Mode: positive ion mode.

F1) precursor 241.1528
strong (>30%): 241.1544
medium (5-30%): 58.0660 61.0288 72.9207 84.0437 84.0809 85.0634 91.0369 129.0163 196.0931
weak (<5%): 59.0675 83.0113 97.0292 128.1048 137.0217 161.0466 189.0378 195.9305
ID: Ion formula probably C12H21N2O3+. A better scan would help confirm this. RT = 131 s

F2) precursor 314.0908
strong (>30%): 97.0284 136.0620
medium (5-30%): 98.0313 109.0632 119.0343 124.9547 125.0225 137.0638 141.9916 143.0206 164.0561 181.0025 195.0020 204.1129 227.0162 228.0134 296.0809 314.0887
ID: Tentatively 5'-Deoxy-5'-(methylsulfinyl)adenosine, C[S+]([O-])CC1OC(n2cnc3c(N)ncnc32)C(O)C1O or a related isomer (C11H15N5O4S, [M+H]+). (p = 0.58). RT = 133 s.
Structure candidates for C11H15N5O4S [M+H]+, most likely first: 5'-Deoxy-5'-(methylsulfinyl)adenosine, C[S+]([O-])CC1OC(n2cnc3c(N)ncnc32)C(O)C1O (0.10); Nc1ncnc2c1ncn2C1OC(COCS)C(O)C1O (0.07); CSC1(n2cnc3c(N)ncnc32)OC(CO)C(O)C1O (0.04); CSC(O)C1OC(n2cnc3c(N)ncnc32)C(O)C1O (0.04); CSOCC1OC(n2cnc3c(N)ncnc32)C(O)C1O (0.03); none of these (0.72)
Annotated peaks: 314.0887 C11H16N5O4S+ (precursor); 296.0809 C11H14N5O3S+ loss of H2O; 164.0561 C6H6N5O+ loss of C5H10O3S; 136.0620 C5H6N5+ loss of C6H10O4S; 125.0225 C6H5O3+ loss of C5H11N5OS; 97.0284 C5H5O2+

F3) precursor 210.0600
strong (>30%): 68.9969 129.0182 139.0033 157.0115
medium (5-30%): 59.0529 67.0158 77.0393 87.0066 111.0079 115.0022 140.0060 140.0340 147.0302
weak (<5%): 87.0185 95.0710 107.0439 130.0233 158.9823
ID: [M+NH4]+ of C6H8O7, probably Citric acid, O=C(O)CC(O)(CC(=O)O)C(=O)O. Class: Carboxylic acids and derivatives. A better scan would help confirm this. (p = 0.86). RT = 135 s.
Structure candidates for C6H8O7 [M+NH4]+, most likely first: Citric acid, O=C(O)CC(O)(CC(=O)O)C(=O)O (0.86); none of these (0.14)
Annotated peaks: 129.0182 C5H5O4+ loss of CH7NO3; 115.0022 C4H3O4+ loss of C2H9NO3; 111.0079 C5H3O3+ loss of CH9NO4; 87.0066 C3H3O3+ loss of C3H9NO4; 68.9969 C3HO2+ loss of C3H11NO5

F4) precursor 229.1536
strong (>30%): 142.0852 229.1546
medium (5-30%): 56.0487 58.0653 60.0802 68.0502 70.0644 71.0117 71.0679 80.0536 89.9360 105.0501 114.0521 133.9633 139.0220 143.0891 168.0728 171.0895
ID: Likely formula C11H20N2O3 ([M+H]+, ion C11H21N2O3+). (p = 0.85). RT = 142 s.
Annotated peaks: 229.1546 C11H21N2O3+ (precursor); 142.0852 C7H12NO2+ loss of C4H9NO; 71.0117 C3H3O2+ loss of C8H18N2O; 70.0644 C4H8N+ loss of C7H13NO3; 68.0502 C4H6N+ loss of C7H15NO3; 60.0802 C3H10N+ loss of C8H11NO3; 58.0653 C3H8N+ loss of C8H13NO3; 56.0487 C3H6N+ loss of C8H15NO3

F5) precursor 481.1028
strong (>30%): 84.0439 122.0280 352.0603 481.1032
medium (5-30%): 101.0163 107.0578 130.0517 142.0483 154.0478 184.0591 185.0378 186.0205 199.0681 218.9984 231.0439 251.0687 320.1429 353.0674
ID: Neutral losses: C5H7NO3 to 352.0603. Small ions: 84.0439 C4H6NO+. RT = 149 s

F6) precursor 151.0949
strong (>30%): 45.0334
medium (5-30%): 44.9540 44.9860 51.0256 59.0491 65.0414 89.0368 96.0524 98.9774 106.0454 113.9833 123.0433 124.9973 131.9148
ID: Small ions: 59.0491 C3H7O+, 45.0334 C2H5O+. RT = 156 s

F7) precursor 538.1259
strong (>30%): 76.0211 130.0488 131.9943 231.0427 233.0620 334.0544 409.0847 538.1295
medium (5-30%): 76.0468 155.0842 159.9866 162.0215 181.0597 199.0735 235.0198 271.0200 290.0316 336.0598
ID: Neutral losses: C5H7NO3 to 409.0847. Small ions: 130.0488 C5H8NO3+. RT = 161 s

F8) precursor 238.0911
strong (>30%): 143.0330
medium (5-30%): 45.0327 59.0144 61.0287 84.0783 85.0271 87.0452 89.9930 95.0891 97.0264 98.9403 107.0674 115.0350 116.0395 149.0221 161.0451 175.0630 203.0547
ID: Ion formula probably C8H16NO7+. (p = 0.81). RT = 163 s.
Annotated peaks: 203.0547 C8H11O6+ loss of H2O + NH3; 149.0221 C8H5O3+ loss of H11NO4; 143.0330 C6H7O4+ loss of C2H9NO3; 85.0271 C4H5O2+ loss of C4H11NO5; 61.0287 C2H5O2+ loss of C6H11NO5; 45.0327 C2H5O+ loss of C6H11NO6

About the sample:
Organism: Nepenthes x ventrata
Instrument: Bruker Daltonics maXis series
Method: concentrated injection, positive mode
Treatment: fed Drosophila melanogaster
Time: 72 h
Material: leaf blade
Extract: polar (methanol buffer)
Title: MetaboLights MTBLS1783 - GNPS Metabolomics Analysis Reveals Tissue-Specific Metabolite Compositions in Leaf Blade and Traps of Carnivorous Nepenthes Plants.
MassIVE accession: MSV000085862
